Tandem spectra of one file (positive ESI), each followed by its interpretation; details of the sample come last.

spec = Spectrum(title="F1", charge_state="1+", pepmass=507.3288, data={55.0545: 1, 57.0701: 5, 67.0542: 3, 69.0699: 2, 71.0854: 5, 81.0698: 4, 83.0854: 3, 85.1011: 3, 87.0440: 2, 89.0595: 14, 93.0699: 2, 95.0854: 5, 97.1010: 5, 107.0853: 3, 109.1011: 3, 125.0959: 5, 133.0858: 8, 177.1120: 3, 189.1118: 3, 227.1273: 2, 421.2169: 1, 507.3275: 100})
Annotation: Ion C27H48NaO7+, likely [M+Na]+ of C27H48O7; structure open. This scan alone may not settle the call. Observed at 426 s.
Ranked candidates for C27H48O7 [M+Na]+: 0.32 CCCCCCC(C)(C)c1ccc(OCCOCCOCCOCCOCCOCCO)cc1; 0.05 CCCCCCCCCc1ccc(OCCOCCOCCOCCOCCOCCO)cc1; 0.63 something else
Peak assignments: 55.0545 C4H7+; 57.0701 C4H9+; 67.0542 C5H7+; 69.0699 C5H9+; 71.0854 C5H11+; 81.0698 C6H9+; 83.0854 C6H11+; 85.1011 C6H13+; 87.0440 C4H7O2+; 93.0699 C7H9+; 95.0854 C7H11+; 97.1010 C7H13+; 107.0853 C8H11+; 109.1011 C8H13+; 125.0959 C8H13O+; 189.1118 C9H17O4+; 227.1273 C12H19O4+; 507.3275 precursor

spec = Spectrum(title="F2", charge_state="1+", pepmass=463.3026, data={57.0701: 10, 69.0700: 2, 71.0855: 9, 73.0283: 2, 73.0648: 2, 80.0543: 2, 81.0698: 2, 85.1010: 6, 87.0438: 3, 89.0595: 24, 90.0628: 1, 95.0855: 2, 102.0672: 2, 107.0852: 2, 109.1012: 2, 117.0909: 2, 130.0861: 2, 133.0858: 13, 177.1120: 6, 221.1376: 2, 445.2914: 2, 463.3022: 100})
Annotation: Best ion formula, uncertain: C25H44NaO6+. Observed at 427 s.
Ranked candidates for C25H44O6 [M+Na]+: 0.38 CCCCCCC(C)(C)c1ccc(OCCOCCOCCOCCOCCO)cc1; 0.62 something else
Peak assignments: 57.0701 C4H9+; 69.0700 C5H9+; 71.0855 C5H11+; 73.0283 C3H5O2+; 73.0648 C4H9O+; 81.0698 C6H9+; 85.1010 C6H13+; 87.0438 C4H7O2+; 95.0855 C7H11+; 107.0852 C8H11+; 109.1012 C8H13+; 117.0909 C6H13O2+; 445.2914 C25H42NaO5+ (loss of H2O); 463.3022 precursor

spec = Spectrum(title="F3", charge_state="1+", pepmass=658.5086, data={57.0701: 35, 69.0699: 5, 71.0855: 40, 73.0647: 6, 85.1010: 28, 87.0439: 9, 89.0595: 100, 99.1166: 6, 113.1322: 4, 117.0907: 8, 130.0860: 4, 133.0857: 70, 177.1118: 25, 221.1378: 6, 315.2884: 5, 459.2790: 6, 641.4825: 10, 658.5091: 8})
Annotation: [M+NH4]+ of C33H68O11; a weak lead is C13-Alcohol-10-ethoxylate, CCCCCCCCCCCCCOCCOCCOCCOCCOCCOCCOCCOCCOCCOCCO or something close to it. Observed at 437 s.
Ranked candidates for C33H68O11 [M+NH4]+: 0.38 C13-Alcohol-10-ethoxylate, CCCCCCCCCCCCCOCCOCCOCCOCCOCCOCCOCCOCCOCCOCCO; 0.04 CC(C)CCCCCCCCCCOCCOCCOCCOCCOCCOCCOCCOCCOCCOCCO; 0.58 something else
Peak assignments: 57.0701 C4H9+; 69.0699 C5H9+; 71.0855 C5H11+; 73.0647 C4H9O+; 85.1010 C6H13+; 87.0439 C4H7O2+; 89.0595 C4H9O2+; 99.1166 C7H15+; 113.1322 C8H17+; 117.0907 C6H13O2+; 133.0857 C6H13O3+; 177.1118 C8H17O4+; 221.1378 C10H21O5+; 315.2884 C19H39O3+; 459.2790 C20H43O11+ (loss of C13H29N); 641.4825 C33H69O11+ (loss of NH3); 658.5091 precursor

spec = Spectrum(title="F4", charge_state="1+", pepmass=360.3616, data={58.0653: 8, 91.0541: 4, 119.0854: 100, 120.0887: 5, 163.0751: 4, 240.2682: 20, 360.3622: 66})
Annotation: [M]+ of C25H46N; a weak lead is (4-ethylphenyl)methyl-dimethyl-tetradecylazanium, CCCCCCCCCCCCCC[N+](C)(C)Cc1ccc(CC)cc1 or something close to it. Observed at 445 s.
Ranked candidates for C25H46N [M]+: 0.61 (4-ethylphenyl)methyl-dimethyl-tetradecylazanium, CCCCCCCCCCCCCC[N+](C)(C)Cc1ccc(CC)cc1; 0.39 something else
Peak assignments: 58.0653 C3H8N+; 91.0541 C7H7+; 119.0854 C9H11+; 240.2682 C16H34N+ (loss of C9H12); 360.3622 precursor

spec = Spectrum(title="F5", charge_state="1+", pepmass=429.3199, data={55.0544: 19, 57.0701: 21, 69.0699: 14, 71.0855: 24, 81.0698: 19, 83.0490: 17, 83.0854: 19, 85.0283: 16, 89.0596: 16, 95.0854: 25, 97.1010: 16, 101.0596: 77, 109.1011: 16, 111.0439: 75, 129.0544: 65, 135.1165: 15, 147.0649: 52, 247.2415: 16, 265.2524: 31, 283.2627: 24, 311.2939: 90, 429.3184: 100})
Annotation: Ion C24H45O6+, likely [M+H]+ of C24H44O6; structure open. Observed at 451 s.
Ranked candidates for C24H44O6 [M+H]+: 0.09 Sorbitan monooleate, CCCCCCCCC=CCCCCCCCC(=O)OCC(O)C1OCC(O)C1O; 0.04 18-(5-carboxypentanoyloxy)octadecanoic acid, O=C(O)CCCCCCCCCCCCCCCCCOC(=O)CCCCC(=O)O; 0.87 something else
Peak assignments: 55.0544 C4H7+; 57.0701 C4H9+; 69.0699 C5H9+; 71.0855 C5H11+; 81.0698 C6H9+; 83.0490 C5H7O+; 83.0854 C6H11+; 85.0283 C4H5O2+; 95.0854 C7H11+; 97.1010 C7H13+; 101.0596 C5H9O2+; 109.1011 C8H13+; 111.0439 C6H7O2+; 129.0544 C6H9O3+; 135.1165 C10H15+; 147.0649 C6H11O4+; 247.2415 C18H31+ (loss of C6H14O6); 265.2524 C18H33O+ (loss of C6H12O5); 283.2627 C18H35O2+ (loss of C6H10O4); 311.2939 C20H39O2+ (loss of C4H6O4); 429.3184 precursor

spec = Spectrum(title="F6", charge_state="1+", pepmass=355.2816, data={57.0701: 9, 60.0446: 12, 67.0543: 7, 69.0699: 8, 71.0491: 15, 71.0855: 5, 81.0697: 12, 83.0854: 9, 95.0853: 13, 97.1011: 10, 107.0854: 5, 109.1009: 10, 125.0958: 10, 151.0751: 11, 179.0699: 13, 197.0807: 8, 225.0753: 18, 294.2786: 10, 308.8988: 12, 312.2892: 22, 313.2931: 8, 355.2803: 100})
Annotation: Best ion formula, uncertain: C19H40NaO4+. This scan alone may not settle the call. Observed at 468 s.
Peak assignments: 57.0701 C4H9+; 67.0543 C5H7+; 69.0699 C5H9+; 71.0491 C4H7O+; 71.0855 C5H11+; 81.0697 C6H9+; 83.0854 C6H11+; 95.0853 C7H11+; 97.1011 C7H13+; 107.0854 C8H11+; 109.1009 C8H13+; 125.0958 C8H13O+; 355.2803 precursor

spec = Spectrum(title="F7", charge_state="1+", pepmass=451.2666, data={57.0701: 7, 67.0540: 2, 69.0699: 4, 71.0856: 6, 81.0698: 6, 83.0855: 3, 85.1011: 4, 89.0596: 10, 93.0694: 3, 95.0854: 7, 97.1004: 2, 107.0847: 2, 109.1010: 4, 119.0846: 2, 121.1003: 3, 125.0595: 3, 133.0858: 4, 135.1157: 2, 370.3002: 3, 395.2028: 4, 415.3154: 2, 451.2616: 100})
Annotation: By mass alone: 133.0858 C6H13O3+, 125.0595 C7H9O2+, 109.1010 C8H13+, 95.0854 C7H11+, 93.0694 C7H9+, 89.0596 C4H9O2+, 85.1011 C6H13+, 83.0855 C6H11+, 81.0698 C6H9+, 71.0856 C5H11+, 69.0699 C5H9+, 67.0540 C5H7+, 57.0701 C4H9+. Observed at 470 s.

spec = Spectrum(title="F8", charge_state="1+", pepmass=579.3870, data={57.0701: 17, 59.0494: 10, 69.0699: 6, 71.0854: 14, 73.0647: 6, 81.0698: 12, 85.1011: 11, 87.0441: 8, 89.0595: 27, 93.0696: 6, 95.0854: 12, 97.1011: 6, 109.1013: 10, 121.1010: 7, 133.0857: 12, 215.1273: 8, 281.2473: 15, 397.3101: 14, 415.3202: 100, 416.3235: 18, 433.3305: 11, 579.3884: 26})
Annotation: Ion C33H55O8+, likely [M+H]+ of C33H54O8; structure open. Observed at 470 s.
Peak assignments: 57.0701 C4H9+; 59.0494 C3H7O+; 69.0699 C5H9+; 71.0854 C5H11+; 73.0647 C4H9O+; 81.0698 C6H9+; 85.1011 C6H13+; 87.0441 C4H7O2+; 93.0696 C7H9+; 95.0854 C7H11+; 97.1011 C7H13+; 109.1013 C8H13+; 121.1010 C9H13+; 215.1273 C11H19O4+; 281.2473 C18H33O2+; 397.3101 C27H41O2+ (loss of C6H14O6); 415.3202 C27H43O3+ (loss of C6H12O5); 433.3305 C27H45O4+ (loss of C6H10O4); 579.3884 precursor

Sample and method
Source given for the study: built environment
Acquired on: Q Exactive
Preparation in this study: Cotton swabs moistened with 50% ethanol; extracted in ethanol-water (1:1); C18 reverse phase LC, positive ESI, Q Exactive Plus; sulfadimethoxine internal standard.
Material: plastic surface swab
Extract: 50% ethanol
Setting: research building
Method: C18 positive ESI Q Exactive Plus
Surface location: elevator_DoorClose
Data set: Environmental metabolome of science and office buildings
